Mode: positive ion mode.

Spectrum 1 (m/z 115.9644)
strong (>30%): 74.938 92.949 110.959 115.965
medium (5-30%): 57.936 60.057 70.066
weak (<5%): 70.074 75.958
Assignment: Likely inorganic or metal-containing ion. tR 43.1 min.

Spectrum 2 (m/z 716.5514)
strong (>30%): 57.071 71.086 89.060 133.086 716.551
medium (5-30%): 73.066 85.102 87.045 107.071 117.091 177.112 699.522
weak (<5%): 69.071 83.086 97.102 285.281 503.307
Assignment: Tentatively CCCCCCCCCCCCCCOCCOCCOCCOCCOCCOCCOCCOCCOCCOCCOCCO or a related isomer (C36H74O12, [M+NH4]+). tR 43.3 min.
Peaks:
57.071 C4H9+
71.086 C5H11+
73.066 C4H9O+
85.102 C6H13+
87.045 C4H7O2+
89.060 C4H9O2+
97.102 C7H13+
107.071 C4H11O3+
117.091 C6H13O2+
133.086 C6H13O3+
177.112 C8H17O4+
716.551 C36H78NO12+ (precursor)
Ranked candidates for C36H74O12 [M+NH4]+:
CCCCCCCCCCCCCCOCCOCCOCCOCCOCCOCCOCCOCCOCCOCCOCCO, p=0.56
other, p=0.44

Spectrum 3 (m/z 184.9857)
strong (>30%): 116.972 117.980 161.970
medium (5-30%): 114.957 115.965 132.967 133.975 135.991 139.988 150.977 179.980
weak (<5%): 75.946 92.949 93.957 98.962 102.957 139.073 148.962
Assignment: Likely inorganic or metal-containing ion. tR 43.4 min.

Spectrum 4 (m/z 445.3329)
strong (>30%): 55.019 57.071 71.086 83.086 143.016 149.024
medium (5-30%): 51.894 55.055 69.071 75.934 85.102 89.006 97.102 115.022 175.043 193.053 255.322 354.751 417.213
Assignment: Low-mass fragments fit 149.024 C8H5O3+, 97.102 C7H13+, 85.102 C6H13+, 83.086 C6H11+. tR 42.7 min.

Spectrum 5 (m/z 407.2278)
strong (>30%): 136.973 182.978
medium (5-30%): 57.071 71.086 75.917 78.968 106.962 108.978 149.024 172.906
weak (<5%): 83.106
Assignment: Ion C20H39O4S2+, likely [M+H]+ of C20H38O4S2; structure open. tR 42.8 min.
Peaks:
57.071 C4H9+
71.086 C5H11+
78.968 CH3S2+
106.962 C2H3OS2+
108.978 C2H5OS2+
136.973 C3H5O2S2+
182.978 C4H7O4S2+
Ranked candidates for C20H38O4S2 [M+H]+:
CCCCC(CC)COC(=O)CSSCC(=O)OCC(CC)CCCC, p=0.40
CC(C)CCCCCOC(=O)CSSCC(=O)OCCCCCC(C)C, p=0.06
octyl 2-[(2-octoxy-2-oxoethyl)disulfanyl]acetate, CCCCCCCCOC(=O)CSSCC(=O)OCCCCCCCC, p=0.04
other, p=0.50

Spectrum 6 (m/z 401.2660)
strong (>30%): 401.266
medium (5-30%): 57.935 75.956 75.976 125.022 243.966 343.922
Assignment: Best ion formula, uncertain: C23H38NaO4+. tR 42.0 min.

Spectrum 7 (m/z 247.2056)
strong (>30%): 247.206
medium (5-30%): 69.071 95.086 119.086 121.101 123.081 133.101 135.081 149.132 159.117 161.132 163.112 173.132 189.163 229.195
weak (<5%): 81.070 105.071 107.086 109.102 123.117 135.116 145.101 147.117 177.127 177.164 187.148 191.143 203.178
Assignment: The ion is C17H27O+. Likely class: Prenol lipids. tR 40.9 min.
Peaks:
69.071 C5H9+
81.070 C6H9+
95.086 C7H11+
105.071 C8H9+
107.086 C8H11+
109.102 C8H13+
119.086 C9H11+
121.101 C9H13+
123.081 C8H11O+
123.117 C9H15+
133.101 C10H13+
135.081 C9H11O+
135.116 C10H15+
145.101 C11H13+
147.117 C11H15+
159.117 C12H15+
161.132 C12H17+
163.112 C11H15O+
173.132 C13H17+
177.164 C13H21+
187.148 C14H19+
247.206 C17H27O+ (precursor)
Ranked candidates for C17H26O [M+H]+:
Acetylcedrene, CC(=O)C1=C(C)C2CC3(C1)C(C)CCC3C2(C)C, p=0.09
C=C1CCC23CC1C(C)(C)C2C(C(C)=O)CC3C, p=0.04
other, p=0.87

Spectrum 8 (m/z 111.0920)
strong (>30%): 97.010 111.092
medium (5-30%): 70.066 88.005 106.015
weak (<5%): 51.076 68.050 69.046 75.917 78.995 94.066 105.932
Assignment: Best ion formula, uncertain: C6H11N2+. The call may need more than this one scan. tR 44.0 min.

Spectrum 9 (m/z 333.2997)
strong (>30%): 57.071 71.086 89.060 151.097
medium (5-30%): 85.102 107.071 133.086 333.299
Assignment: Tentatively 2-[2-(2-tridecoxyethoxy)ethoxy]ethanol, CCCCCCCCCCCCCOCCOCCOCCO or a related isomer (C19H40O4, [M+H]+). tR 42.1 min.
Peaks:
57.071 C4H9+
71.086 C5H11+
85.102 C6H13+
107.071 C4H11O3+
151.097 C6H15O4+
333.299 C19H41O4+ (precursor)
Ranked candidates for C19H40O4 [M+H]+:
2-[2-(2-tridecoxyethoxy)ethoxy]ethanol, CCCCCCCCCCCCCOCCOCCOCCO, p=0.65
2-[2-[2-(11-methyldodecoxy)ethoxy]ethoxy]ethanol, CC(C)CCCCCCCCCCOCCOCCOCCO, p=0.04
other, p=0.31

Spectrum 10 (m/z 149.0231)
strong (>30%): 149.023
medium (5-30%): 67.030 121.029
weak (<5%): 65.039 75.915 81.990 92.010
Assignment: Best ion formula, uncertain: C8H5O3+. Possibly formed in the source. tR 43.5 min.
Peaks:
65.039 C5H5+
121.029 C7H5O2+
149.023 C8H5O3+ (precursor)

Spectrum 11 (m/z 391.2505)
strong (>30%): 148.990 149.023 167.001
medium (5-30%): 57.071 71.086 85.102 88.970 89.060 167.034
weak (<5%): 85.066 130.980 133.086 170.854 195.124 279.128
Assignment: Low-mass fragments fit 89.060 C4H9O2+, 85.102 C6H13+. tR 42.8 min.

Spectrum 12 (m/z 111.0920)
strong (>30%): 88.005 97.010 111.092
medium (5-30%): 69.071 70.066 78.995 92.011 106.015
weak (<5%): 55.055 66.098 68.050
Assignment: Best ion formula, uncertain: C6H11N2+. The call may need more than this one scan. Much of the strong signal is not assigned to this ion. tR 43.1 min.

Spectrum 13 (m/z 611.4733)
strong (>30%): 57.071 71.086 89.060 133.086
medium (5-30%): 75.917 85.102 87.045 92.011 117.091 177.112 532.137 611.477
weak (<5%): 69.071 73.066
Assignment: Tentatively CCCCCCCCCCCCCCOCCOCCOCCOCCOCCOCCOCCOCCOCCO or a related isomer (C32H66O10, [M+H]+). tR 43.6 min.
Peaks:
57.071 C4H9+
69.071 C5H9+
71.086 C5H11+
73.066 C4H9O+
85.102 C6H13+
87.045 C4H7O2+
89.060 C4H9O2+
117.091 C6H13O2+
133.086 C6H13O3+
177.112 C8H17O4+
611.477 C32H67O10+ (precursor)
Ranked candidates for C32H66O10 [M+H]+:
CCCCCCCCCCCCCCOCCOCCOCCOCCOCCOCCOCCOCCOCCO, p=0.56
other, p=0.44

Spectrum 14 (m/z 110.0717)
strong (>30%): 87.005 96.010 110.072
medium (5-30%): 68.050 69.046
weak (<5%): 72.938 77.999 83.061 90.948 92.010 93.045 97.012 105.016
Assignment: Ion C5H8N3+, likely [M+H]+ of C5H7N3; structure open. Much of the strong signal is not assigned to this ion. tR 44.8 min.

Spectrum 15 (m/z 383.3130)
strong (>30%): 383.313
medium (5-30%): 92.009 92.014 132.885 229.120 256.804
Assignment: The ion is C21H44NaO4+. This ion alone may not settle the call. tR 45.2 min.

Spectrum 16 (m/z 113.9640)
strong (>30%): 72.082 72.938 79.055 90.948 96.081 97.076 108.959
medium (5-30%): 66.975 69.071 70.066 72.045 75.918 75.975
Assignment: Probably not a sample metabolite as such: iron adduct ion, FeC2H4NO+. A better scan would help confirm this. tR 43.7 min.

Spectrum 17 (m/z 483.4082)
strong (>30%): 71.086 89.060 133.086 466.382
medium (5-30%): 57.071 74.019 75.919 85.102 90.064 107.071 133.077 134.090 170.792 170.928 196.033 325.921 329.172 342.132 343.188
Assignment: Low-mass fragments fit 133.077 C8H9N2+, 107.071 C4H11O3+, 89.060 C4H9O2+, 85.102 C6H13+. tR 41.5 min.

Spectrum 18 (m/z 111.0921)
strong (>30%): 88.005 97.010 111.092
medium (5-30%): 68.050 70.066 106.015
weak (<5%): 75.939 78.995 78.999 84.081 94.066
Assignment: Best ion formula, uncertain: C6H11N2+. The call may need more than this one scan. Much of the strong signal is not assigned to this ion. tR 45.3 min.

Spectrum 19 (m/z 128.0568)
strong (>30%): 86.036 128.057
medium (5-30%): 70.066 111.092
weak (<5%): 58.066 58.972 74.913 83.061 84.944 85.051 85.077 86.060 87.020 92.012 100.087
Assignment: Tentatively Ammeline, Nc1nc(N)nc(O)n1 or a related isomer (C3H5N5O, [M+H]+). tR 43.6 min.
Ranked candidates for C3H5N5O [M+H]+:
Ammeline, Nc1nc(N)nc(O)n1, p=0.39
other, p=0.61

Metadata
Mass spectrometer: Q Exactive
Method: iterative inclusion list acquisition
Material: sewage sludge
Study: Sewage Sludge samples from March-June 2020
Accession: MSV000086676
